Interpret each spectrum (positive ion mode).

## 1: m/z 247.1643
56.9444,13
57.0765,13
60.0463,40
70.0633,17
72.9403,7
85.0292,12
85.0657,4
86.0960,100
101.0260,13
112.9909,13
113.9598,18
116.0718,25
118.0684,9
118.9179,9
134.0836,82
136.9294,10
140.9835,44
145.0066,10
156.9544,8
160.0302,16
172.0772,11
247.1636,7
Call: C11H23N2O4+; most likely C11H22N2O4 as [M+H]+. No structure assigned. Retention 4.9 min.

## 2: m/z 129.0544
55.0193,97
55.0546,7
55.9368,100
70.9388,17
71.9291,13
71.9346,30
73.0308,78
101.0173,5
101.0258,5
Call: Best ion formula, uncertain: C6H9O3+. Some main peaks are unassigned, so the spectrum may be mixed. Retention 4.9 min.

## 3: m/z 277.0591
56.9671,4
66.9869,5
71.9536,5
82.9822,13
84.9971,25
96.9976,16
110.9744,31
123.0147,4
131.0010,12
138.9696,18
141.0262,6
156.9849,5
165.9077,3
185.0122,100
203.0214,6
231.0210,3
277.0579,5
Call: Reads as metal adduct ion. Estimated probability 0.53. Retention 4.9 min.

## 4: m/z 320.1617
69.0719,12
70.0659,100 [C4H8N+]
86.0962,66 [C5H12N+]
113.0700,6
116.0726,12
120.0787,45
127.0864,13 [C6H11N2O+]
133.0353,9
146.0630,2
150.0520,8 [C3H8N3O4+]
150.0607,7
155.0816,31 [C7H11N2O2+]
159.0693,7
159.0791,14 [C9H9N3+•]
166.0835,10
167.0047,2
171.1150,7
173.0969,5 [C12H13O+]
177.0988,5
185.0152,13
207.0768,21 [C10H11N2O3+]
223.1082,14 [C11H15N2O3+]
Call: Best ion formula, uncertain: C16H22N3O4+. Estimated probability 0.72. Retention 4.9 min.
Structure candidates for C16H21N3O4 [M+H]+, most likely first: Pro-Gly-Phe, O=C(CNC(=O)C1CCCN1)NC(Cc1ccccc1)C(=O)O (13%) | Phe-Pro-Gly, NC(Cc1ccccc1)C(=O)N1CCCC1C(=O)NCC(=O)O (8%) | Gly-Pro-Phe, NCC(=O)N1CCCC1C(=O)NC(Cc1ccccc1)C(=O)O (6%) | other (73%)

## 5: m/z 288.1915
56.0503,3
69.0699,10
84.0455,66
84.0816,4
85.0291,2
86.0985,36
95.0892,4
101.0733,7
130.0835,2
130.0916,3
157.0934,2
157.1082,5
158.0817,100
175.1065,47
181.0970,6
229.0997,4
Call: Best ion formula, uncertain: C13H26N3O4+. Another ion of the same compound would help confirm this. Retention 5.0 min.

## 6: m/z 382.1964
60.0448,13 [C2H6NO+]
86.0611,13 [C4H8NO+]
86.0954,9
86.1043,20
91.0514,6
119.0473,7
120.0777,9 [C3H10N3O2+]
136.0671,20
152.0328,4
165.0495,26
173.1332,13 [C13H17+]
182.0781,96 [C4H12N3O5+]
201.1229,48 [C9H17N2O3+]
223.0988,15 [C15H13NO+•]
223.1146,20
269.1086,100
Call: C18H28N3O6+; most likely C18H27N3O6 as [M+H]+. No structure assigned. Estimated probability 0.76. Retention 5.0 min.
Structure candidates for C18H27N3O6 [M+H]+, most likely first: Leu-Ser-Tyr, CC(C)CC(N)C(=O)NC(CO)C(=O)NC(Cc1ccc(O)cc1)C(=O)O (17%) | Ser-Leu-Tyr, CC(C)CC(NC(=O)C(N)CO)C(=O)NC(Cc1ccc(O)cc1)C(=O)O (11%) | Ile-Ser-Tyr, CCC(C)C(N)C(=O)NC(CO)C(=O)NC(Cc1ccc(O)cc1)C(=O)O (10%) | Ser-Ile-Tyr, CCC(C)C(NC(=O)C(N)CO)C(=O)NC(Cc1ccc(O)cc1)C(=O)O (8%) | CCC(C)C(N)C(=O)NC(CO)C(=O)NC(Cc1ccccc1O)C(=O)O (in silico) (3%) | other (51%)

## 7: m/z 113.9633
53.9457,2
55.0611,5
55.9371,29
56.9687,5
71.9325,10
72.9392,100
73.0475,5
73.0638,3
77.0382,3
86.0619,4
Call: Reads as inorganic or metal-containing ion. Estimated probability 0.80. Retention 5.0 min.

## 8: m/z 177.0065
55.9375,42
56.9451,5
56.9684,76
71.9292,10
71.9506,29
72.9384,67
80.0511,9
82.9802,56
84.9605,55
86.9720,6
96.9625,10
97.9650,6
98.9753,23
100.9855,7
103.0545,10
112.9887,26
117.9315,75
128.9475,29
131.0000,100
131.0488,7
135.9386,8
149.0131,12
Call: Reads as inorganic or metal-containing ion. Estimated probability 0.80. Retention 5.0 min.

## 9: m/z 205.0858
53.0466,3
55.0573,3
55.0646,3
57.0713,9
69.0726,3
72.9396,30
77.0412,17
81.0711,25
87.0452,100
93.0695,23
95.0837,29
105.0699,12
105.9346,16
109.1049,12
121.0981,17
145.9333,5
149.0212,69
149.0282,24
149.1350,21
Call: Best ion formula, uncertain: C12H13O3+. The call may need more than this one scan. Some main peaks are unassigned, so the spectrum may be mixed. Retention 5.0 min.

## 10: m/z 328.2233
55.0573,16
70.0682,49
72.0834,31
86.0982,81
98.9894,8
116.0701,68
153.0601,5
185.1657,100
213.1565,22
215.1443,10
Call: Best ion formula, uncertain: C16H30N3O4+. The call may need more than this one scan. Some main peaks are unassigned, so the spectrum may be mixed. Retention 5.0 min.

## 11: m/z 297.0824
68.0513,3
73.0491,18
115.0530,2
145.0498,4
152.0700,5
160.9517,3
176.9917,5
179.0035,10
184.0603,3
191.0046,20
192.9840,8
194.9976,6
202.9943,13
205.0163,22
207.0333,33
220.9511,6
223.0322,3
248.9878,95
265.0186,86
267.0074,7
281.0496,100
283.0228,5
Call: Reads as siloxane background ion. Estimated probability 0.95. Retention 5.1 min.

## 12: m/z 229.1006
70.0672,31
84.0458,7
97.0809,2
98.0624,3
125.0712,47 [C6H9N2O+]
153.0647,2
153.1041,9
181.0974,100 [C9H13N2O2+]
Call: Best ion formula, uncertain: C10H17N2O2S+. The call may need more than this one scan. Estimated probability 0.76. Retention 5.1 min.
Structure candidates for C10H16N2O2S [M+H]+, most likely first: cyclo(methionylpropyl), CSCCC1NC(=O)C2CCCN2C1=O (42%) | other (58%)

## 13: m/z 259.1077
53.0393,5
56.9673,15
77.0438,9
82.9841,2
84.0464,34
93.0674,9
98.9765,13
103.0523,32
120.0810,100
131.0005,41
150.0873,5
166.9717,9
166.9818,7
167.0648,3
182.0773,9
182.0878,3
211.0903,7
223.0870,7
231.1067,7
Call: Best ion formula, uncertain: C14H15N2O3+. Some main peaks are unassigned, so the spectrum may be mixed. Retention 5.1 min.

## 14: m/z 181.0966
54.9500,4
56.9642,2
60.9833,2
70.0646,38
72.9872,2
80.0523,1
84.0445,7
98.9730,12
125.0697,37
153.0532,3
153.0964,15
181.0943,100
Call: Small ions: 84.0445 C4H6NO+, 70.0646 C4H8N+. Commonly read as 84.0445 (glutamate or glutamine fragment), 70.0646 (proline immonium), though other structures fit. No confident formula. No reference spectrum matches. Retention 5.1 min.

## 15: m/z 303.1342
115.0549,4 [C9H7+]
140.0506,4 [C10H6N+]
154.0663,2
167.0628,12
168.0774,3
169.0753,2
181.0765,3
182.0846,6
193.0752,5
195.0922,100 [C13H11N2+]
205.0763,3
206.0853,15 [C14H10N2+•]
207.0927,13 [C14H11N2+]
225.1004,5
267.1146,3
285.1235,30 [C16H17N2O3+]
303.1348,15 [C16H19N2O4+ (precursor)]
Call: Tentatively Aspergillspin B, OCC(O)C(O)CC(O)c1nccc2c1[nH]c1ccccc12 (C16H18N2O4, [M+H]+). Class: Harmala alkaloids. Estimated probability 0.60. Retention 5.1 min.
Structure candidates for C16H18N2O4 [M+H]+, most likely first: Aspergillspin B, OCC(O)C(O)CC(O)c1nccc2c1[nH]c1ccccc12 (60%) | other (40%)

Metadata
Source given for the study: vinegar
Acquired on: Agilent 5977B,  TripleTOF5600
Material: commercial vinegar
Title: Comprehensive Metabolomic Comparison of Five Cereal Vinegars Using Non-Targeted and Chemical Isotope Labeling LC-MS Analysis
Keywords: GC-MS, LC-MS
